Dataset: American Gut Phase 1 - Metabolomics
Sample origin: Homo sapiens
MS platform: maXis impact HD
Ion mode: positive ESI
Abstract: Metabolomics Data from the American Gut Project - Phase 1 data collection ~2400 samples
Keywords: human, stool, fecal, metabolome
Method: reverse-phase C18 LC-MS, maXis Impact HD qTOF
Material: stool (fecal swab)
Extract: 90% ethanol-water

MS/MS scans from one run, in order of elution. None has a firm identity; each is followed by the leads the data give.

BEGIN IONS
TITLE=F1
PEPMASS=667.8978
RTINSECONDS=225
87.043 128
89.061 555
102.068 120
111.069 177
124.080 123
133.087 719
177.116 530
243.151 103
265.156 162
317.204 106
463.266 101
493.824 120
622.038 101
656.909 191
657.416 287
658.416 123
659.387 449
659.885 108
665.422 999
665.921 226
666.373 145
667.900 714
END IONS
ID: Low-mass fragments fit 133.087 C6H13O3+, 87.043 C4H7O2+. Possible markers: 133.087 (polyethylene glycol unit). Formula: undetermined. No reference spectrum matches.

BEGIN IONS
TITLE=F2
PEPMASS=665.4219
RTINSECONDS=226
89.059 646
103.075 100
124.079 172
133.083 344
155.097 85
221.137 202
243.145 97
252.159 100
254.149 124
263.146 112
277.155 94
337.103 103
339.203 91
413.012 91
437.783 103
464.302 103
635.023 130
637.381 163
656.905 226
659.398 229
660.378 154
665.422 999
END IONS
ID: Best ion formula, uncertain: C32H66KO11+. A better scan would help confirm this.

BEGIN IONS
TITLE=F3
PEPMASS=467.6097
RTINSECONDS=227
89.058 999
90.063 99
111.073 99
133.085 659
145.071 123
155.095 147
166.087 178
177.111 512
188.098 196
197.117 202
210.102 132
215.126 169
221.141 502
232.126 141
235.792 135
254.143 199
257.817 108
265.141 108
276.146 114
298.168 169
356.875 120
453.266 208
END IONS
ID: Low-mass fragments fit 166.087 C9H12NO2+. Formula: undetermined. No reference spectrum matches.

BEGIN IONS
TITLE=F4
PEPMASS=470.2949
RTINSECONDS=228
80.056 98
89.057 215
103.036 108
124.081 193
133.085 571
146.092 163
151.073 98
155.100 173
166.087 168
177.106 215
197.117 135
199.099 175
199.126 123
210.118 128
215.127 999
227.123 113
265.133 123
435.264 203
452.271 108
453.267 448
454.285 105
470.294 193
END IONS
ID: C21H44NO10+; most likely C21H40O10 as [M+NH4]+. No structure assigned. A better scan would help confirm this.
Peak assignments: 133.085: C6H13O3+; 197.117: C11H17O3+; 199.099: C13H13NO+•; 215.127: C11H19O4+; 453.267: C21H41O10+ (loss of NH3); 470.294: C21H44NO10+ (precursor)
Ranked candidates for C21H40O10 [M+NH4]+: O=C(O)CCCCCCCC(=O)OCCOCCOCCOCCOCCOCCO (in silico) 0.14; not listed 0.86

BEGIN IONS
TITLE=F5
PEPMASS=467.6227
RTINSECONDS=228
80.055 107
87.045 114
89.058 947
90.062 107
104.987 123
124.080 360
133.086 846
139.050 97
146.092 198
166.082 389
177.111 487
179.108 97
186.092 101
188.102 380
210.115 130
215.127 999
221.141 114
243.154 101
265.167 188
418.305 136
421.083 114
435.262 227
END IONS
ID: Low-mass fragments fit 146.092 C5H12N3O2+, 139.050 C6H7N2O2+, 133.086 C6H13O3+, 87.045 C4H7O2+. Possible markers: 133.086 (polyethylene glycol unit). Formula: undetermined. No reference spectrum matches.

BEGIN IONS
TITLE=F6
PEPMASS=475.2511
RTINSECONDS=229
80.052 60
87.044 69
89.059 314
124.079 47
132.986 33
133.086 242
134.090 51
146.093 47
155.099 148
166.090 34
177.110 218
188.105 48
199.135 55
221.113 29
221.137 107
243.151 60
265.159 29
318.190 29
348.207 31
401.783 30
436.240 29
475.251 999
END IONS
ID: Best ion formula, uncertain: C21H40NaO10+. Another ion of the same compound would help confirm this.
Peak assignments: 87.044: C4H7O2+; 89.059: C4H9O2+; 133.086: C6H13O3+; 221.113: C11H18NaO3+; 221.137: C10H21O5+; 475.251: C21H40NaO10+ (precursor)

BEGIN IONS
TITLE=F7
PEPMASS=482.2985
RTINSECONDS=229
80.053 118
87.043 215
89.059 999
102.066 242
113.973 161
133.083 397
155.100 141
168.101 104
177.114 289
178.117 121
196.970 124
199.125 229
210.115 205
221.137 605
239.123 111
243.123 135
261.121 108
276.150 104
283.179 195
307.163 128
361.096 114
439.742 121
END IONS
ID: Low-mass fragments fit 102.066 C3H8N3O+, 89.059 C4H9O2+, 87.043 C4H7O2+. Possible markers: 89.059 (polyethylene glycol unit). Formula: undetermined. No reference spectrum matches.

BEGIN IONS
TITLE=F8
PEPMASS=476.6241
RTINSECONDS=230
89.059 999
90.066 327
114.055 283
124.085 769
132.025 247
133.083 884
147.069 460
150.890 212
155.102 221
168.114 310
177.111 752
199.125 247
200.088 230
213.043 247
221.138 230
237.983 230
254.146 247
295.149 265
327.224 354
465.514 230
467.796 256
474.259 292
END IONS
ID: Low-mass fragments fit 114.055 C5H8NO2+, 89.059 C4H9O2+. Possible markers: 89.059 (polyethylene glycol unit). Formula: undetermined. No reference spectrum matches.
